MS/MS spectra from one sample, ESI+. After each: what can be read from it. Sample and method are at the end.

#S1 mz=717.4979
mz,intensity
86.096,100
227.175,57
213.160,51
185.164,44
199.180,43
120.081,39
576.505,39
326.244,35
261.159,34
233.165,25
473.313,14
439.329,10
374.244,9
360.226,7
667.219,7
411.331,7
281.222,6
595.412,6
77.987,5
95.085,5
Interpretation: Small ions: 120.081 C8H10N+, 95.085 C7H11+, 86.096 C5H12N+. Often a marker: 120.081 (phenylalanine immonium), 86.096 (leucine or isoleucine immonium); isomers are possible. tR 233 s.

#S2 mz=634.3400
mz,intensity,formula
455.257,100,C23H39N2O5S+
487.284,88,C24H43N2O6S+
97.101,48,C7H13+
352.230,22,C20H34NO2S+
359.165,14,
86.096,13,C5H12N+
129.128,11,C8H17O+
256.135,11,C13H22NO2S+
229.155,10,C11H21N2O3+
555.303,10,C28H45NO10+•
231.044,10,
277.216,8,C18H29O2+
326.214,8,C18H32NO2S+
172.075,7,C11H10NO+
543.864,7,
391.712,7,
447.340,7,C27H47N2OS+
301.824,6,
176.822,6,
260.261,6,
212.001,6,C8H6NO4S+
139.949,6,
240.988,5,
102.877,5,
Interpretation: Likely formula C29H51N3O10S ([M+H]+, ion C29H52N3O10S+). (p = 0.73). tR 246 s.

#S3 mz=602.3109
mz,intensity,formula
455.257,100,C23H39N2O5S+
352.232,18,
242.122,10,C12H20NO2S+
277.217,8,C18H29O2+
344.140,8,
326.214,8,C18H32NO2S+
231.043,6,
116.016,6,C4H6NOS+
335.203,6,C20H31O2S+
409.251,5,C22H37N2O3S+
370.240,5,C20H36NO3S+
527.278,5,C26H43N2O7S+ (loss of C2H5NO2)
159.113,5,C7H15N2O2+
295.226,4,C18H31O3+
86.096,4,C5H12N+
309.187,4,C18H29O2S+
334.221,4,
Interpretation: Best ion formula, uncertain: C28H48N3O9S+. Class: Carboxylic acids and derivatives. This scan alone may not settle the call. (p = 0.80). tR 248 s.

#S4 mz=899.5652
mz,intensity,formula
183.149,100,C10H19N2O+
211.144,88,C11H19N2O2+
298.176,59,C14H24N3O4+
86.097,50,C5H12N+
376.223,43,
673.390,39,
280.165,26,C14H22N3O3+
199.181,18,C11H23N2O+
185.092,17,C8H13N2O3+
463.255,9,
157.097,8,C7H13N2O2+
279.169,8,C15H23N2O3+
201.123,7,C9H17N2O3+
393.247,7,
204.816,5,
593.156,5,
480.320,5,
119.060,5,C7H7N2+
524.341,5,
655.135,5,
324.227,4,C17H30N3O3+
297.798,4,
102.137,4,
384.442,4,
Interpretation: Likely formula C46H74N8O10 ([M+H]+, ion C46H75N8O10+). (p = 0.83). tR 222 s.

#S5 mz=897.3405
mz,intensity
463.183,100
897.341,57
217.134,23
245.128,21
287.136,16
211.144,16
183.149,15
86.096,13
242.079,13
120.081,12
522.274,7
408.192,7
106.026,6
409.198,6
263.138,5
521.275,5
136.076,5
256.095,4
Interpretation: Small ions: 120.081 C8H10N+, 86.096 C5H12N+. tR 230 s.

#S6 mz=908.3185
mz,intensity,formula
177.055,100,C10H9O3+
109.028,29,C6H5O2+
86.097,19,
127.039,19,C6H7O3+
169.049,9,C8H9O4+
145.029,8,C9H5O2+
345.098,6,C18H17O7+
865.781,5,
187.047,4,
164.119,4,
Interpretation: Likely formula C42H50O21 ([M+NH4]+, ion C42H54NO21+). Class: Carboxylic acids and derivatives. (p = 0.89). tR 252 s.

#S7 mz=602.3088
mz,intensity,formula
455.258,100,C23H39N2O5S+
242.121,19,C12H20NO2S+
352.231,12,
344.141,12,C15H24N2O5S+•
295.226,11,C18H31O3+
277.216,11,C18H29O2+
95.086,4,C7H11+
Interpretation: Best ion formula, uncertain: C28H48N3O9S+. Class: Carboxylic acids and derivatives. This ion alone may not settle the call. (p = 0.81). tR 249 s.

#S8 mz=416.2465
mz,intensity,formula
416.246,100,precursor
370.241,62,C20H36NO3S+ (loss of CH2O2)
352.229,18,C20H34NO2S+ (loss of CH2O2 + H2O)
398.235,7,C21H36NO4S+ (loss of H2O)
375.212,6,
370.197,6,
295.227,5,C18H31O3+
95.086,5,C7H11+
286.111,4,C13H20NO4S+
163.938,4,
234.143,3,
Interpretation: Likely formula C21H37NO5S ([M+H]+, ion C21H38NO5S+). (p = 0.83). tR 246 s.

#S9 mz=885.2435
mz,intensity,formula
885.243,100,precursor
343.079,61,C16H16NaO7+
177.054,29,C10H9O3+
199.036,15,C10H8NaO3+
145.028,11,C9H5O2+
597.159,11,
86.097,5,
579.150,3,
329.085,3,C12H18NaO9+
Interpretation: Tentatively COc1cc(C=CC(=O)OCC2OC(COC(C)=O)(OC3OC(COC(C)=O)C(O)C(OC(C)=O)C3OC(C)=O)C(OC(=O)C=Cc3ccc(O)c(OC)c3)C2O)ccc1O or a related isomer (C40H46O21, [M+Na]+). Class: Carboxylic acids and derivatives. (p = 0.53). tR 254 s.
Candidates for C40H46O21 [M+Na]+, with the chance of each: 0.30 COc1cc(C=CC(=O)OCC2OC(COC(C)=O)(OC3OC(COC(C)=O)C(OC(C)=O)C(O)C3OC(C)=O)C(OC(=O)C=Cc3ccc(O)c(OC)c3)C2O)ccc1O | 0.19 COc1cc(C=CC(=O)OCC2OC(COC(C)=O)(OC3OC(COC(C)=O)C(O)C(OC(C)=O)C3OC(C)=O)C(OC(=O)C=Cc3ccc(O)c(OC)c3)C2O)ccc1O | 0.12 COc1cc(C=CC(=O)OCC2OC(COC(C)=O)(OC3OC(COC(C)=O)C(OC(C)=O)C(OC(C)=O)C3O)C(OC(=O)C=Cc3ccc(O)c(OC)c3)C2O)ccc1O | 0.06 COc1cc(C=CC(=O)OCC2OC(CO)(OC3OC(COC(C)=O)C(OC(C)=O)C(OC(C)=O)C3OC(C)=O)C(OC(=O)C=Cc3ccc(O)c(OC)c3)C2O)ccc1O | 0.33 something else

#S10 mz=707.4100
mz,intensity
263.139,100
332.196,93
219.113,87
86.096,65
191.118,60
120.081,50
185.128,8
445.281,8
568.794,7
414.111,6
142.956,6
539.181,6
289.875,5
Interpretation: Small ions: 120.081 C8H10N+, 86.096 C5H12N+. Often a marker: 120.081 (phenylalanine immonium), 86.096 (leucine or isoleucine immonium); isomers are possible. Formula candidates: C37H59N2O11+ (82% of fragment height). tR 223 s.

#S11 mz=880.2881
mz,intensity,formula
177.055,100,C10H9O3+
109.028,20,C6H5O2+
145.028,20,C9H5O2+
169.049,16,C8H9O4+
127.039,10,C6H7O3+
345.096,6,C18H17O7+
303.085,5,
Interpretation: Tentatively COc1cc(C=CC(=O)OCC2OC(COC(C)=O)(OC3OC(COC(C)=O)C(O)C(OC(C)=O)C3OC(C)=O)C(OC(=O)C=Cc3ccc(O)c(OC)c3)C2O)ccc1O or a related isomer (C40H46O21, [M+NH4]+). Class: Carboxylic acids and derivatives. (p = 0.53). tR 255 s.
Candidates for C40H46O21 [M+NH4]+, with the chance of each: 0.30 COc1cc(C=CC(=O)OCC2OC(COC(C)=O)(OC3OC(COC(C)=O)C(OC(C)=O)C(O)C3OC(C)=O)C(OC(=O)C=Cc3ccc(O)c(OC)c3)C2O)ccc1O | 0.19 COc1cc(C=CC(=O)OCC2OC(COC(C)=O)(OC3OC(COC(C)=O)C(O)C(OC(C)=O)C3OC(C)=O)C(OC(=O)C=Cc3ccc(O)c(OC)c3)C2O)ccc1O | 0.09 COc1cc(C=CC(=O)OCC2OC(COC(C)=O)(OC3OC(COC(C)=O)C(OC(C)=O)C(OC(C)=O)C3O)C(OC(=O)C=Cc3ccc(O)c(OC)c3)C2O)ccc1O | 0.42 something else

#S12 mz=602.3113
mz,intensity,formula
179.049,100,
162.022,65,C5H8NO3S+
76.022,39,C2H6NS+
308.090,34,
277.216,25,C18H29O2+
295.226,23,C18H31O3+
233.059,21,
455.257,16,C23H39N2O5S+
130.049,16,C5H8NO3+
189.112,16,C9H17O4+
99.080,15,C6H11O+
179.143,14,C12H19O+
125.096,13,C8H13O+
161.132,13,C12H17+
473.268,11,C23H41N2O6S+
151.112,11,C10H15O+
370.242,10,
86.096,9,C5H12N+
144.011,9,C5H6NO2S+
215.048,8,
97.101,8,C7H13+
245.059,8,
116.016,8,C4H6NOS+
95.086,5,C7H11+
91.054,5,C7H7+
163.113,5,C11H15O+
93.070,5,C7H9+
119.085,4,C9H11+
81.070,4,C6H9+
83.085,4,C6H11+
Interpretation: Likely formula C28H47N3O9S ([M+H]+, ion C28H48N3O9S+). Class: Carboxylic acids and derivatives. (p = 0.75). tR 237 s.
Candidates for C28H47N3O9S [M+H]+, with the chance of each: 0.06 CCCCCC(=O)CC(C=CCCCCCCCC(=O)O)SCC(NC(=O)CCC(N)C(=O)O)C(=O)NCC(=O)O (in silico) | 0.06 CCCCCC=CC(CC(=O)CCCCCCCC(=O)O)SCC(NC(=O)CCC(N)C(=O)O)C(=O)NCC(=O)O (in silico) | 0.88 something else

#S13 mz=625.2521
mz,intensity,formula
351.086,100,C20H15O6+
308.068,70,C18H12O5+•
325.106,53,C19H17O5+
121.065,45,C8H9O+
488.173,44,
86.096,15,C5H12N+
149.060,13,C9H9O2+
175.038,12,C10H7O3+
201.054,12,C12H9O3+
307.096,11,C19H15O4+
496.251,10,
177.054,9,C10H9O3+
265.088,9,
181.049,8,C9H9O4+
579.491,8,
333.718,7,
529.478,7,
131.062,6,
Interpretation: [M+H]+ of C36H36N2O8; probably Grossamide or its isomer, COc1cc(C2Oc3c(OC)cc(C=CC(=O)NCCc4ccc(O)cc4)cc3C2C(=O)NCCc2ccc(O)cc2)ccc1O or a near isomer. Class: 2-arylbenzofuran flavonoids. (p = 0.82). tR 242 s.
Candidates for C36H36N2O8 [M+H]+, with the chance of each: 0.35 Grossamide or its isomer, COc1cc(C2Oc3c(OC)cc(C=CC(=O)NCCc4ccc(O)cc4)cc3C2C(=O)NCCc2ccc(O)cc2)ccc1O | 0.05 COc1cc(C=C(C(=O)NCCc2ccc(O)cc2)C(=Cc2ccc(O)c(OC)c2)C(=O)NCCc2ccc(O)cc2)ccc1O | 0.03 COc1cc(O)cc(C2Oc3c(OC)cc(C=CC(=O)NCCc4ccc(O)cc4)cc3C2C(=O)NCCc2ccc(O)cc2)c1 | 0.57 something else

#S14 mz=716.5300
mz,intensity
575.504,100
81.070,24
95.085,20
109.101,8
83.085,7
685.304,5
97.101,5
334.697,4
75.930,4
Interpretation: Formula candidates: C39H74NO10+ (81% of fragment height). If C39H74NO10+: peaks explained: 575.504 C37H67O4+, 109.101 C8H13+, 97.101 C7H13+, 95.085 C7H11+, 83.085 C6H11+, 81.070 C6H9+. tR 259 s.

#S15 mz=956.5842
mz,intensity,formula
183.149,100,C10H19N2O+
86.096,89,C5H12N+
211.144,86,C11H19N2O2+
298.175,59,
376.223,39,
673.389,39,
280.165,32,C14H22N3O3+
463.257,23,
157.097,19,C7H13N2O2+
581.365,17,
185.091,17,C8H13N2O3+
143.118,15,C7H15N2O+
279.171,14,C15H23N2O3+
201.124,7,C9H17N2O3+
284.197,7,C14H26N3O3+
553.366,7,
268.165,7,C13H22N3O3+
468.279,6,
115.087,6,C5H11N2O+
228.171,6,C11H22N3O2+
440.288,5,
371.231,5,
786.477,5,
171.113,5,C8H15N2O2+
155.082,5,C7H11N2O2+
266.187,5,C14H24N3O2+
353.257,4,
324.228,4,C17H30N3O3+
537.945,4,
381.251,4,
Interpretation: Best ion formula, uncertain: C48H78N9O11+. (p = 0.51). tR 228 s.

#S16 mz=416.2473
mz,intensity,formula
230.121,100,C11H20NO2S+
189.113,33,C9H17O4+
132.011,32,C4H6NO2S+
277.216,27,C18H29O2+
125.096,27,C8H13O+
97.101,23,C7H13+
416.247,21,precursor
187.078,21,C9H15O2S+
122.027,20,C3H8NO2S+
302.142,15,C14H24NO4S+
107.085,9,C8H11+
295.226,7,C18H31O3+
161.133,7,C12H17+
151.111,7,C10H15O+
Interpretation: Best ion formula, uncertain: C21H38NO5S+. (p = 0.65). tR 234 s.
Candidates for C21H37NO5S [M+H]+, with the chance of each: 0.11 CCCCCC=CC(CC(=O)CCCCCCCC(=O)O)SCC(N)C(=O)O (in silico) | 0.89 something else

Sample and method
Source: Zea mays
Acquired on: Q-Exactive
Preparation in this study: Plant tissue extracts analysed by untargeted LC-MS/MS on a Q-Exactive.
Sample: material: seed; time: time point T2; treatment: uninoculated control
Title: Corn Time Laps II
